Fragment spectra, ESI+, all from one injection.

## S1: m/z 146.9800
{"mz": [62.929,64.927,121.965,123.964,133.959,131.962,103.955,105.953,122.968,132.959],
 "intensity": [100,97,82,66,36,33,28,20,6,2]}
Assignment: Reads as inorganic or metal-containing ion. Confidence 0.80. Eluted at 704 s.

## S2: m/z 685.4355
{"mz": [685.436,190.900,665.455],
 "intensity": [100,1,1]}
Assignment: Reads as siloxane background ion. A better scan would help confirm this. Confidence 0.92. Eluted at 673 s.

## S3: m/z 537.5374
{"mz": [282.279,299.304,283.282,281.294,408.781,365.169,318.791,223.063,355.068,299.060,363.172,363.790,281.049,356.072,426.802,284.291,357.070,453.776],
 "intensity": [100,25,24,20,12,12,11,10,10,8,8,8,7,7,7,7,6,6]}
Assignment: [M+H]+ of C34H68N2O2; a weak lead is N-[2-(hexadecanoylamino)ethyl]hexadecanamide, CCCCCCCCCCCCCCCC(=O)NCCNC(=O)CCCCCCCCCCCCCCC or something close to it. Likely class: Fatty Acyls. Confidence 0.62. Eluted at 600 s.
Annotated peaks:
  281.294 = C18H37N2+
  282.279 = C18H36NO+
  299.304 = C18H39N2O+
Chance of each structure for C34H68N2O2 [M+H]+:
  N-[2-(hexadecanoylamino)ethyl]hexadecanamide, CCCCCCCCCCCCCCCC(=O)NCCNC(=O)CCCCCCCCCCCCCCC: 0.62
  something else: 0.38

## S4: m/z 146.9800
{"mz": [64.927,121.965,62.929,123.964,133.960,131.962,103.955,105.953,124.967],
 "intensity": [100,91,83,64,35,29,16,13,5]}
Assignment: Reads as inorganic or metal-containing ion. Confidence 0.80. Eluted at 608 s.

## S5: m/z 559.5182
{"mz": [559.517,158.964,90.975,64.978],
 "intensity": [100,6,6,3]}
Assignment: Reads as inorganic or metal-containing ion. A better scan would help confirm this. Confidence 0.78. Eluted at 712 s.

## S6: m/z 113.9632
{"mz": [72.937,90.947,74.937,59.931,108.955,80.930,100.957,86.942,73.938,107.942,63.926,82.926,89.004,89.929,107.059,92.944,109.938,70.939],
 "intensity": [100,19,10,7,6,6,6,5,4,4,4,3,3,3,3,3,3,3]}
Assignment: Reads as inorganic or metal-containing ion. Confidence 0.80. Eluted at 736 s.

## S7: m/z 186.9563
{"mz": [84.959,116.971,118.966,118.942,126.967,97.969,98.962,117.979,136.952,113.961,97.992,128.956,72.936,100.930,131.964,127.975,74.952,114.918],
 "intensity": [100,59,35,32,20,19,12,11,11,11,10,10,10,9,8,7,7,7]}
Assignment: Reads as inorganic or metal-containing ion. Confidence 0.80. Eluted at 742 s.

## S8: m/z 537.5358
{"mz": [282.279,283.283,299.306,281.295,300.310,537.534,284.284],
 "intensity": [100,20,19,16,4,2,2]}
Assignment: [M+H]+ of C34H68N2O2; a weak lead is N-[2-(hexadecanoylamino)ethyl]hexadecanamide, CCCCCCCCCCCCCCCC(=O)NCCNC(=O)CCCCCCCCCCCCCCC or something close to it. Likely class: Fatty Acyls. Confidence 0.68. Eluted at 686 s.
Annotated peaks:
  281.295 = C18H37N2+
  282.279 = C18H36NO+
  299.306 = C18H39N2O+
  537.534 = precursor
Chance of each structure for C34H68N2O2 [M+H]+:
  N-[2-(hexadecanoylamino)ethyl]hexadecanamide, CCCCCCCCCCCCCCCC(=O)NCCNC(=O)CCCCCCCCCCCCCCC: 0.68
  something else: 0.32

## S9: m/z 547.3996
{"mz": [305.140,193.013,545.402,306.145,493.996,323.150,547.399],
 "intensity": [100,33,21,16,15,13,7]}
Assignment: C33H55O6+; most likely C33H54O6 as [M+H]+. No structure assigned. Likely class: Benzene and substituted derivatives. Confidence 0.99. Eluted at 644 s.
Annotated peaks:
  193.013 = C9H5O5+
  305.140 = C17H21O5+
  323.150 = C17H23O6+
  547.399 = precursor
Chance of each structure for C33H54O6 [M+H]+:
  Tris(2-ethylhexyl)trimellitate, CCCCC(CC)COC(=O)c1ccc(C(=O)OCC(CC)CCCC)c(C(=O)OCC(CC)CCCC)c1: 0.27
  trioctyl benzene-1,2,4-tricarboxylate, CCCCCCCCOC(=O)c1ccc(C(=O)OCCCCCCCC)c(C(=O)OCCCCCCCC)c1: 0.19
  tris(6-methylheptyl) benzene-1,2,4-tricarboxylate, CC(C)CCCCCOC(=O)c1ccc(C(=O)OCCCCCC(C)C)c(C(=O)OCCCCCC(C)C)c1: 0.05
  trioctan-2-yl benzene-1,2,4-tricarboxylate, CCCCCCC(C)OC(=O)c1ccc(C(=O)OC(C)CCCCCC)c(C(=O)OC(C)CCCCCC)c1: 0.04
  something else: 0.45

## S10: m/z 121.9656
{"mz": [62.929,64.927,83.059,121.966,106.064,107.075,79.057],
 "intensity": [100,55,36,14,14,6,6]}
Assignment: Reads as inorganic or metal-containing ion. A better scan would help confirm this. Confidence 0.76. Eluted at 729 s.

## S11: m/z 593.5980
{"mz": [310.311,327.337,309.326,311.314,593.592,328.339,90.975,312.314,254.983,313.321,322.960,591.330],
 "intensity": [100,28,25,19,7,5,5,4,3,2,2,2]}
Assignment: Likely CCCCCCCCCCCCCCCCCC(=O)NCCNC(=O)CCCCCCCCCCCCCCCCC or a close isomer (C38H76N2O2, [M+H]+). Likely class: Fatty Acyls. Confidence 0.75. Eluted at 708 s.
Annotated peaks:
  309.326 = C20H41N2+
  310.311 = C20H40NO+
  327.337 = C20H43N2O+
  593.592 = precursor
Chance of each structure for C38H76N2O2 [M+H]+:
  CCCCCCCCCCCCCCCCCC(=O)NCCNC(=O)CCCCCCCCCCCCCCCCC: 0.75
  something else: 0.25

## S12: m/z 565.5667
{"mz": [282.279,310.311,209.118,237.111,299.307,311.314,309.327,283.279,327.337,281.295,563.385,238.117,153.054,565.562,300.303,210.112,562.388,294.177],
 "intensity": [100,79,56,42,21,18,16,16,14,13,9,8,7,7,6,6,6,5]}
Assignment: Likely N-[2-(hexadecanoylamino)ethyl]octadecanamide, CCCCCCCCCCCCCCCCCC(=O)NCCNC(=O)CCCCCCCCCCCCCCC or a close isomer (C36H72N2O2, [M+H]+). Likely class: Fatty Acyls. Confidence 0.79. Eluted at 657 s.
Annotated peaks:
  281.295 = C18H37N2+
  282.279 = C18H36NO+
  299.307 = C18H39N2O+
  309.327 = C20H41N2+
  310.311 = C20H40NO+
  327.337 = C20H43N2O+
  565.562 = precursor
Chance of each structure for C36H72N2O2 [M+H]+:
  N-[2-(hexadecanoylamino)ethyl]octadecanamide, CCCCCCCCCCCCCCCCCC(=O)NCCNC(=O)CCCCCCCCCCCCCCC: 0.79
  something else: 0.21

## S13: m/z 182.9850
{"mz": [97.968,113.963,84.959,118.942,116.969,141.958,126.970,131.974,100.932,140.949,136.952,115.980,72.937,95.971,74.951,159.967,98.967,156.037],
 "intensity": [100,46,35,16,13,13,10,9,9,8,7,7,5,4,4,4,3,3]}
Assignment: Reads as inorganic or metal-containing ion. Confidence 0.80. Eluted at 745 s.

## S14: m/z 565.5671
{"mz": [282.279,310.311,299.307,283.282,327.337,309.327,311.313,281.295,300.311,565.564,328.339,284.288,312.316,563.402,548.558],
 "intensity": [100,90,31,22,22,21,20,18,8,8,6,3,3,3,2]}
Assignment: Likely N-[2-(hexadecanoylamino)ethyl]octadecanamide, CCCCCCCCCCCCCCCCCC(=O)NCCNC(=O)CCCCCCCCCCCCCCC or a close isomer (C36H72N2O2, [M+H]+). Likely class: Fatty Acyls. Confidence 0.73. Eluted at 616 s.
Annotated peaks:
  281.295 = C18H37N2+
  282.279 = C18H36NO+
  299.307 = C18H39N2O+
  309.327 = C20H41N2+
  310.311 = C20H40NO+
  327.337 = C20H43N2O+
  565.564 = precursor
Chance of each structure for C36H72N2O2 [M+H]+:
  N-[2-(hexadecanoylamino)ethyl]octadecanamide, CCCCCCCCCCCCCCCCCC(=O)NCCNC(=O)CCCCCCCCCCCCCCC: 0.73
  something else: 0.27

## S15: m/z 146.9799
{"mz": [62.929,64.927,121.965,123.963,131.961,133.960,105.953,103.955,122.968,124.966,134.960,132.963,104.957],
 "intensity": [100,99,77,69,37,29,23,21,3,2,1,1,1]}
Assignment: Reads as inorganic or metal-containing ion. Confidence 0.80. Eluted at 729 s.

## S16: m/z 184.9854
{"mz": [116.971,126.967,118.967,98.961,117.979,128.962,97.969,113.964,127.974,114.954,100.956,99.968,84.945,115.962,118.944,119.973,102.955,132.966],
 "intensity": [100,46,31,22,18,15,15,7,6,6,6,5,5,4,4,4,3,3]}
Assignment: Reads as inorganic or metal-containing ion. Confidence 0.80. Eluted at 734 s.

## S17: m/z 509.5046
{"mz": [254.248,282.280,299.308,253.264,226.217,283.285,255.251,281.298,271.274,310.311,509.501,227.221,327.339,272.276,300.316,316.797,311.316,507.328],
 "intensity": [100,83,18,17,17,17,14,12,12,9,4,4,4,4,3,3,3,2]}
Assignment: [M+H]+ of C32H64N2O2; a weak lead is N-[2-(tetradecanoylamino)ethyl]hexadecanamide, CCCCCCCCCCCCCCCC(=O)NCCNC(=O)CCCCCCCCCCCCC or something close to it. Likely class: Fatty Acyls. Confidence 0.50. Eluted at 637 s.
Annotated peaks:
  226.217 = C14H28NO+
  253.264 = C16H33N2+
  254.248 = C16H32NO+
  271.274 = C16H35N2O+
  281.298 = C18H37N2+
  282.280 = C18H36NO+
  299.308 = C18H39N2O+
  310.311 = C20H40NO+ (C12H25NO lost)
  509.501 = precursor
Chance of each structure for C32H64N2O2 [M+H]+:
  N-[2-(tetradecanoylamino)ethyl]hexadecanamide, CCCCCCCCCCCCCCCC(=O)NCCNC(=O)CCCCCCCCCCCCC: 0.50
  something else: 0.50

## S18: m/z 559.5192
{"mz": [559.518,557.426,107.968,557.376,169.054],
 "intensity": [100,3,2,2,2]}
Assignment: The ion is C34H68N2NaO2+. This ion alone may not settle the call. Eluted at 682 s.

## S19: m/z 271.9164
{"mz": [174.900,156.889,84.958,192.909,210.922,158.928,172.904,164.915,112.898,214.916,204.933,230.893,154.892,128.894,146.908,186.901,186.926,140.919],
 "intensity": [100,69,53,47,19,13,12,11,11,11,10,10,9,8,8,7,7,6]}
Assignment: Reads as inorganic or metal-containing ion. Confidence 0.80. Eluted at 743 s.

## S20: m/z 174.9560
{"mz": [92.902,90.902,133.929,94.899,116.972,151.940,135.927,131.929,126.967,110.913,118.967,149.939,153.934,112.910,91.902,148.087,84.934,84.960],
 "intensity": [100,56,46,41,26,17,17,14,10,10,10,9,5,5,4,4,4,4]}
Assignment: Reads as inorganic or metal-containing ion. Confidence 0.80. Eluted at 734 s.

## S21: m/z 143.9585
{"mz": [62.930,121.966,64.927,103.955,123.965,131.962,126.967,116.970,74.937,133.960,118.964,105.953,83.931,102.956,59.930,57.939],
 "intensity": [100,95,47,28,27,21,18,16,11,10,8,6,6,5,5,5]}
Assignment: Reads as inorganic or metal-containing ion. Confidence 0.80. Eluted at 732 s.

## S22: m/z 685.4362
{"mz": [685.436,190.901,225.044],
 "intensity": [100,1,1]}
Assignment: The ion is C42H63NaO4P+. This ion alone may not settle the call. Eluted at 672 s.

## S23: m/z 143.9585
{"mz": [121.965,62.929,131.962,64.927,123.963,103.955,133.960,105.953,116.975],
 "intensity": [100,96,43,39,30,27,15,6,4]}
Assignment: Reads as inorganic or metal-containing ion. Confidence 0.80. Eluted at 692 s.

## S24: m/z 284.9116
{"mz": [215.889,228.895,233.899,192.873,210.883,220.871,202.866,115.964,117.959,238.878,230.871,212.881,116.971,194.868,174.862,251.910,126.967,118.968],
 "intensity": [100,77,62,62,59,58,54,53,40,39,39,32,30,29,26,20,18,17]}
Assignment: Reads as inorganic or metal-containing ion. Confidence 0.80. Eluted at 675 s.

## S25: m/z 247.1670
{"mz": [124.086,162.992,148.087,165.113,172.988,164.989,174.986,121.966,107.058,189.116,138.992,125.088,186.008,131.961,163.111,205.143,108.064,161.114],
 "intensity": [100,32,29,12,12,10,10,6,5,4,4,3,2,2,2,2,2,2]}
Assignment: The ion is C12H19N6+. A better scan would help confirm this. Confidence 0.92. Eluted at 728 s.
Annotated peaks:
  124.086 = C6H10N3+ (C6H9N3 lost)
  148.087 = C8H10N3+ (C4H9N3 lost)
  165.113 = C8H13N4+ (C4H6N2 lost)
  189.116 = C10H13N4+ (C2H6N2 lost)

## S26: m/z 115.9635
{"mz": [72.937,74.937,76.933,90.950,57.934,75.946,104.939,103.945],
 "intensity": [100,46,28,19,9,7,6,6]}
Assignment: Reads as inorganic or metal-containing ion. Confidence 0.80. Eluted at 735 s.

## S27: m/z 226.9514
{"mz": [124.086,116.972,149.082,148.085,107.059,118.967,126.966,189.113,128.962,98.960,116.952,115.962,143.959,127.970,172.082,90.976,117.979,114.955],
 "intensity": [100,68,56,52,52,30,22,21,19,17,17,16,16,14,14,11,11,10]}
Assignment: Reads as inorganic or metal-containing ion. A better scan would help confirm this. Confidence 0.78. Eluted at 731 s.

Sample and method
Organism or sample type: Acinonyx jubatus
Instrument: maXis
Health: healthy
Material: feces
Dataset: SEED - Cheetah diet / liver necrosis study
Keywords: cheetah, liver, diet, food, fecal
